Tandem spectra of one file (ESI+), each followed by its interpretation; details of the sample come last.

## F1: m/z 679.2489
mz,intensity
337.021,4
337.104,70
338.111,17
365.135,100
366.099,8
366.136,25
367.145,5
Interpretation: Ion C38H40NaO10+, likely [2M+Na]+ of C19H20O5; structure open. Another ion of the same compound would help confirm this. Estimated probability 0.73. Eluted at 5.6 min.
Peaks:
337.021 = C14H9O10+

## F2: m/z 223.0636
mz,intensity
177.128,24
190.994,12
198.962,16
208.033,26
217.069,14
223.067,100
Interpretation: Likely siloxane background ion. A better scan would help confirm this. Estimated probability 0.93. Eluted at 4.4 min.

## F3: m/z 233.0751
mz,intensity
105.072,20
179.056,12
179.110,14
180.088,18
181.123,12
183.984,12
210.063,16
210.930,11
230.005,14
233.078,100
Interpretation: Ion formula probably C11H14NaO4+. Another ion of the same compound would help confirm this. Some main peaks are unassigned, so the spectrum may be mixed. Eluted at 2.9 min.

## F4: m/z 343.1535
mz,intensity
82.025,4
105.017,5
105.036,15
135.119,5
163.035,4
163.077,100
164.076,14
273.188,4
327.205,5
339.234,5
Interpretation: Ion formula C20H23O5+; adduct and structure open. A better scan would help confirm this. Some main peaks are unassigned, so the spectrum may be mixed. Eluted at 4.2 min.

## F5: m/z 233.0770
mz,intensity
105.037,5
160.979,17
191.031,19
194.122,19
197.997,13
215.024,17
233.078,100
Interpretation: Ion formula probably C11H14NaO4+. A better scan would help confirm this. Eluted at 2.5 min.

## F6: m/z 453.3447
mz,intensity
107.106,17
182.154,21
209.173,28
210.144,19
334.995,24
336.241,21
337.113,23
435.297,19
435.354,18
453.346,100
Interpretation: Ion formula probably C24H45N4O4+. This spectrum alone may not be enough to confirm it. Eluted at 2.9 min.

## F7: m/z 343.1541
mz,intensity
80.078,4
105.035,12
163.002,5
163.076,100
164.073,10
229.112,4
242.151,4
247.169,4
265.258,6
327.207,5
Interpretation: [M+H]+ of C20H22O5; probably Di(propylene glycol) dibenzoate, CC(COCC(C)OC(=O)c1ccccc1)OC(=O)c1ccccc1 or a near isomer. A better scan would help confirm this. Estimated probability 0.70. Eluted at 3.6 min.
Peaks:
105.035 = C7H5O+
163.076 = C10H11O2+
Ranked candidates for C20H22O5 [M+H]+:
Di(propylene glycol) dibenzoate, CC(COCC(C)OC(=O)c1ccccc1)OC(=O)c1ccccc1: 0.35
2-(2-benzoyloxypropoxy)propyl benzoate, CC(COC(=O)c1ccccc1)OCC(C)OC(=O)c1ccccc1: 0.03
something else: 0.62

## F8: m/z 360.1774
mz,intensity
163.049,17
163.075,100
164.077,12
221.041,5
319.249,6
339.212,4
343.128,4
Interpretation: [M+NH4]+ of C20H22O5; probably Di(propylene glycol) dibenzoate, CC(COCC(C)OC(=O)c1ccccc1)OC(=O)c1ccccc1 or a near isomer. Class: Benzene and substituted derivatives. Estimated probability 0.75. Eluted at 4.3 min.
Peaks:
163.075 = C10H11O2+
Ranked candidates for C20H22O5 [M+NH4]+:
Di(propylene glycol) dibenzoate, CC(COCC(C)OC(=O)c1ccccc1)OC(=O)c1ccccc1: 0.49
2-(2-benzoyloxypropoxy)propyl benzoate, CC(COC(=O)c1ccccc1)OCC(C)OC(=O)c1ccccc1: 0.19
2-(1-benzoyloxypropan-2-yloxy)propyl benzoate, CC(COC(=O)c1ccccc1)OC(C)COC(=O)c1ccccc1: 0.09
3-(3-benzoyloxypropoxy)propyl benzoate, O=C(OCCCOCCCOC(=O)c1ccccc1)c1ccccc1: 0.06
something else: 0.17

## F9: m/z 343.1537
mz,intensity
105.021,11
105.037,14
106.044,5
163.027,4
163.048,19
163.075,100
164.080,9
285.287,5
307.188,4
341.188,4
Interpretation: [M+H]+ of C20H22O5; a weak lead is Di(propylene glycol) dibenzoate, CC(COCC(C)OC(=O)c1ccccc1)OC(=O)c1ccccc1 or something close to it. A better scan would help confirm this. Estimated probability 0.69. Eluted at 2.5 min.
Peaks:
163.075 = C10H11O2+
Ranked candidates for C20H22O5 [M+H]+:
Di(propylene glycol) dibenzoate, CC(COCC(C)OC(=O)c1ccccc1)OC(=O)c1ccccc1: 0.40
2-(2-benzoyloxypropoxy)propyl benzoate, CC(COC(=O)c1ccccc1)OCC(C)OC(=O)c1ccccc1: 0.08
3-(3-benzoyloxypropoxy)propyl benzoate, O=C(OCCCOCCCOC(=O)c1ccccc1)c1ccccc1: 0.06
something else: 0.46

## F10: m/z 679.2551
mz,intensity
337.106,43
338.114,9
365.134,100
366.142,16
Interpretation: Formula candidates: C33H43O15+ (84% of fragment height). Eluted at 4.5 min.

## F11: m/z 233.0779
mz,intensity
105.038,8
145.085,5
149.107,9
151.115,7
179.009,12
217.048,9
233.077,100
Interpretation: Ion formula probably C11H14NaO4+. Another ion of the same compound would help confirm this. Eluted at 3.9 min.

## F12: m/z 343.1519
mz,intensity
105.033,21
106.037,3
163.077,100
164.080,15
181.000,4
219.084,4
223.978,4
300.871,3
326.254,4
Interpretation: [M+H]+ of C20H22O5, probably Di(propylene glycol) dibenzoate, CC(COCC(C)OC(=O)c1ccccc1)OC(=O)c1ccccc1. A better scan would help confirm this. Estimated probability 0.72. Eluted at 4.8 min.
Peaks:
105.033 = C7H5O+ benzoyl
163.077 = C10H11O2+ (piece *CC(C)OC(=O)c1ccccc1)
Ranked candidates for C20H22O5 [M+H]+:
Di(propylene glycol) dibenzoate, CC(COCC(C)OC(=O)c1ccccc1)OC(=O)c1ccccc1: 0.72
2-(2-benzoyloxypropoxy)propyl benzoate, CC(COC(=O)c1ccccc1)OCC(C)OC(=O)c1ccccc1: 0.06
3-(3-benzoyloxypropoxy)propyl benzoate, O=C(OCCCOCCCOC(=O)c1ccccc1)c1ccccc1: 0.06
something else: 0.16

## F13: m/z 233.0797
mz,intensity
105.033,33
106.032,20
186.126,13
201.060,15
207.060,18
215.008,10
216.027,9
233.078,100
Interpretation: Ion formula C11H14NaO4+; adduct and structure open. Another ion of the same compound would help confirm this. Eluted at 2.8 min.

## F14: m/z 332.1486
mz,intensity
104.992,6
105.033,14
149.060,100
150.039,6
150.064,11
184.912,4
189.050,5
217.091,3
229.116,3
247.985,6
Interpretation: Ion formula C18H22NO5+; adduct and structure open. A better scan would help confirm this. Estimated probability 0.94. Eluted at 4.1 min.
Peaks:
105.033 = C7H5O+
149.060 = C9H9O2+
150.039 = C4H8NO5+

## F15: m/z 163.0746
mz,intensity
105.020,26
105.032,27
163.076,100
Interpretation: Ion formula C10H11O2+; adduct and structure open. A better scan would help confirm this. Eluted at 3.1 min.

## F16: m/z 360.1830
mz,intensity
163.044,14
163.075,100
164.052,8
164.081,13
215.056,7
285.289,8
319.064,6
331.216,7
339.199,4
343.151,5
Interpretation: [M+NH4]+ of C20H22O5; a weak lead is Di(propylene glycol) dibenzoate, CC(COCC(C)OC(=O)c1ccccc1)OC(=O)c1ccccc1 or something close to it. A better scan would help confirm this. Estimated probability 0.59. Eluted at 2.6 min.
Peaks:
163.075 = C10H11O2+
343.151 = C20H23O5+
Ranked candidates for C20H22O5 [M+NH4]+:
Di(propylene glycol) dibenzoate, CC(COCC(C)OC(=O)c1ccccc1)OC(=O)c1ccccc1: 0.26
2-(2-benzoyloxypropoxy)propyl benzoate, CC(COC(=O)c1ccccc1)OCC(C)OC(=O)c1ccccc1: 0.09
2-(1-benzoyloxypropan-2-yloxy)propyl benzoate, CC(COC(=O)c1ccccc1)OC(C)COC(=O)c1ccccc1: 0.08
3-(3-benzoyloxypropoxy)propyl benzoate, O=C(OCCCOCCCOC(=O)c1ccccc1)c1ccccc1: 0.06
something else: 0.51

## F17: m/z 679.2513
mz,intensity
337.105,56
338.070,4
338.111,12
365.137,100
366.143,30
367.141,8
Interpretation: Formula candidates: C40H39O10+ (82% of fragment height). Eluted at 5.0 min.

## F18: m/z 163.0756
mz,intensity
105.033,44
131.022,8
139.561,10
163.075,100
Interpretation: Ion formula C10H11O2+; adduct and structure open. A better scan would help confirm this. Estimated probability 0.96. Eluted at 2.5 min.
Peaks:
105.033 = C7H5O+
163.075 = precursor
Ranked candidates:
Allyl benzoate, C=CCOC(=O)c1ccccc1 as [M+H]+: 0.34
Benzoylacetone, CC(=O)CC(=O)c1ccccc1 as [M+H]+: 0.10
3-hydroxypropyl benzoate, O=C(OCCCO)c1ccccc1 as [M+H-H2O]+: 0.05
something else: 0.51

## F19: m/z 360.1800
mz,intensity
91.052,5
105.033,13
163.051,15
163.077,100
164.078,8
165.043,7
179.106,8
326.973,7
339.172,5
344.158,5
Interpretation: [M+NH4]+ of C20H22O5; a weak lead is Di(propylene glycol) dibenzoate, CC(COCC(C)OC(=O)c1ccccc1)OC(=O)c1ccccc1 or something close to it. A better scan would help confirm this. Estimated probability 0.60. Eluted at 3.7 min.
Peaks:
105.033 = C7H5O+
163.077 = C10H11O2+
179.106 = C11H15O2+
Ranked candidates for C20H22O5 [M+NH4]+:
Di(propylene glycol) dibenzoate, CC(COCC(C)OC(=O)c1ccccc1)OC(=O)c1ccccc1: 0.26
2-(2-benzoyloxypropoxy)propyl benzoate, CC(COC(=O)c1ccccc1)OCC(C)OC(=O)c1ccccc1: 0.09
2-(1-benzoyloxypropan-2-yloxy)propyl benzoate, CC(COC(=O)c1ccccc1)OC(C)COC(=O)c1ccccc1: 0.08
3-(3-benzoyloxypropoxy)propyl benzoate, O=C(OCCCOCCCOC(=O)c1ccccc1)c1ccccc1: 0.06
something else: 0.51

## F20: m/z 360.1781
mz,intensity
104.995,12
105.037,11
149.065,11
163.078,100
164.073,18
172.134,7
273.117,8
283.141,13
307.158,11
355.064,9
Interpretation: Ion formula C20H26NO5+; adduct and structure open. A better scan would help confirm this. Some main peaks are unassigned, so the spectrum may be mixed. Eluted at 2.0 min.

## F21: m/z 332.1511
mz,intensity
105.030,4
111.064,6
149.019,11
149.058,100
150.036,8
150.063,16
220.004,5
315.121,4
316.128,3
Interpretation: Ion formula probably C18H22NO5+. A better scan would help confirm this. Some main peaks are unassigned, so the spectrum may be mixed. Eluted at 3.0 min.

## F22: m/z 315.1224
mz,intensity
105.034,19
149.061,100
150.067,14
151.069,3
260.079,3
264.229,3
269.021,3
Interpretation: [M+H]+ of C18H18O5, probably Diethylene glycol dibenzoate, O=C(OCCOCCOC(=O)c1ccccc1)c1ccccc1. A better scan would help confirm this. Estimated probability 0.87. Eluted at 3.0 min.
Peaks:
105.034 = C7H5O+ benzoyl
149.061 = C9H9O2+ (piece *CCOC(=O)c1ccccc1)
Ranked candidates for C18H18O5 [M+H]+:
Diethylene glycol dibenzoate, O=C(OCCOCCOC(=O)c1ccccc1)c1ccccc1: 0.87
something else: 0.13

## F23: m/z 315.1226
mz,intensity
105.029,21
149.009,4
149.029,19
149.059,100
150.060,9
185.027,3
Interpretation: [M+H]+ of C18H18O5, probably Diethylene glycol dibenzoate, O=C(OCCOCCOC(=O)c1ccccc1)c1ccccc1. A better scan would help confirm this. Estimated probability 0.87. Eluted at 5.3 min.
Peaks:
149.059 = C9H9O2+ (piece *CCOC(=O)c1ccccc1)
Ranked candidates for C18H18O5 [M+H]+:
Diethylene glycol dibenzoate, O=C(OCCOCCOC(=O)c1ccccc1)c1ccccc1: 0.87
something else: 0.13

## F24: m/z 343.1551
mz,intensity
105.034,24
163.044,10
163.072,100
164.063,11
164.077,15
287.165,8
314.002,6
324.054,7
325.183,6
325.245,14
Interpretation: Ion formula C20H23O5+; adduct and structure open. A better scan would help confirm this. Some main peaks are unassigned, so the spectrum may be mixed. Eluted at 5.3 min.

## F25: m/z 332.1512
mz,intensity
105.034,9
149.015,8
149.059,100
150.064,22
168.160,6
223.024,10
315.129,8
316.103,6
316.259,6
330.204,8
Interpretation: Ion formula probably C18H22NO5+. Estimated probability 0.77. Eluted at 5.8 min.
Peaks:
105.034 = C7H5O+
149.059 = C9H9O2+
Ranked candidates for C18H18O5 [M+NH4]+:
Diethylene glycol dibenzoate, O=C(OCCOCCOC(=O)c1ccccc1)c1ccccc1: 0.29
something else: 0.71

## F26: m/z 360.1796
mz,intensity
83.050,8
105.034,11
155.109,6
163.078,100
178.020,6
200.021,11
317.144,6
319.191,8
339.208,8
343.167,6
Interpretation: Ion formula probably C20H26NO5+. A better scan would help confirm this. Some main peaks are unassigned, so the spectrum may be mixed. Eluted at 4.8 min.

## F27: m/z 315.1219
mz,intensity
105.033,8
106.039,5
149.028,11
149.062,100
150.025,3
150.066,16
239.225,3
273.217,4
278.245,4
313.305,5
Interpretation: Ion formula C18H19O5+; adduct and structure open. A better scan would help confirm this. Some main peaks are unassigned, so the spectrum may be mixed. Eluted at 4.7 min.

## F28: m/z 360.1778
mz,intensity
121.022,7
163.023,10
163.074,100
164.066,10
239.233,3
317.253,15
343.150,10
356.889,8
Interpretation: [M+NH4]+ of C20H22O5; a weak lead is Di(propylene glycol) dibenzoate, CC(COCC(C)OC(=O)c1ccccc1)OC(=O)c1ccccc1 or something close to it. A better scan would help confirm this. Estimated probability 0.60. Eluted at 2.5 min.
Peaks:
163.074 = C10H11O2+
Ranked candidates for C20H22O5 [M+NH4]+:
Di(propylene glycol) dibenzoate, CC(COCC(C)OC(=O)c1ccccc1)OC(=O)c1ccccc1: 0.26
2-(2-benzoyloxypropoxy)propyl benzoate, CC(COC(=O)c1ccccc1)OCC(C)OC(=O)c1ccccc1: 0.09
2-(1-benzoyloxypropan-2-yloxy)propyl benzoate, CC(COC(=O)c1ccccc1)OC(C)COC(=O)c1ccccc1: 0.08
3-(3-benzoyloxypropoxy)propyl benzoate, O=C(OCCCOCCCOC(=O)c1ccccc1)c1ccccc1: 0.06
something else: 0.51

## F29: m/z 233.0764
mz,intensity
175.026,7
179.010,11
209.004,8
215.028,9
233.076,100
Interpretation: Ion formula probably C11H14NaO4+. Another ion of the same compound would help confirm this. Eluted at 5.1 min.

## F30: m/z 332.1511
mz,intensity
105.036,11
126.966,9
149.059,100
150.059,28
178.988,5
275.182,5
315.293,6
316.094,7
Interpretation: Ion formula C18H22NO5+; adduct and structure open. A better scan would help confirm this. Estimated probability 0.96. Eluted at 5.2 min.
Peaks:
149.059 = C9H9O2+
Ranked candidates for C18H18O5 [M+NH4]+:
Diethylene glycol dibenzoate, O=C(OCCOCCOC(=O)c1ccccc1)c1ccccc1: 0.30
something else: 0.70

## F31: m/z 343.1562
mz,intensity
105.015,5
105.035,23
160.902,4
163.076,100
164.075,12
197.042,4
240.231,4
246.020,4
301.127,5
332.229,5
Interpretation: [M+H]+ of C20H22O5; a weak lead is Di(propylene glycol) dibenzoate, CC(COCC(C)OC(=O)c1ccccc1)OC(=O)c1ccccc1 or something close to it. A better scan would help confirm this. Estimated probability 0.68. Eluted at 3.1 min.
Peaks:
163.076 = C10H11O2+
Ranked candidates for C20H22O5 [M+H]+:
Di(propylene glycol) dibenzoate, CC(COCC(C)OC(=O)c1ccccc1)OC(=O)c1ccccc1: 0.35
2-(2-benzoyloxypropoxy)propyl benzoate, CC(COC(=O)c1ccccc1)OCC(C)OC(=O)c1ccccc1: 0.06
3-(3-benzoyloxypropoxy)propyl benzoate, O=C(OCCCOCCCOC(=O)c1ccccc1)c1ccccc1: 0.06
3-(2-benzoyloxypropoxy)propyl benzoate, CC(COCCCOC(=O)c1ccccc1)OC(=O)c1ccccc1: 0.03
something else: 0.50

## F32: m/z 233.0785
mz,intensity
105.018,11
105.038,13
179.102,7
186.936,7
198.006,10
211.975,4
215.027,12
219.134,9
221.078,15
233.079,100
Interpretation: Ion formula probably C11H14NaO4+. Another ion of the same compound would help confirm this. Eluted at 3.5 min.

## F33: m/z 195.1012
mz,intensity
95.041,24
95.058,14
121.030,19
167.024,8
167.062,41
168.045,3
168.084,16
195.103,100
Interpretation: Ion formula C11H15O3+; adduct and structure open. A better scan would help confirm this. Eluted at 5.2 min.

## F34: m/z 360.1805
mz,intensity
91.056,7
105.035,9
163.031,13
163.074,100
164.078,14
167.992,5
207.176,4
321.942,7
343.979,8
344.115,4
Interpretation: Ion formula probably C20H26NO5+. A better scan would help confirm this. Estimated probability 0.86. Eluted at 5.4 min.
Peaks:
105.035 = C7H5O+
163.074 = C10H11O2+
207.176 = C14H23O+

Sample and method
Mass spectrometer: maXis
Run type: blank
Method: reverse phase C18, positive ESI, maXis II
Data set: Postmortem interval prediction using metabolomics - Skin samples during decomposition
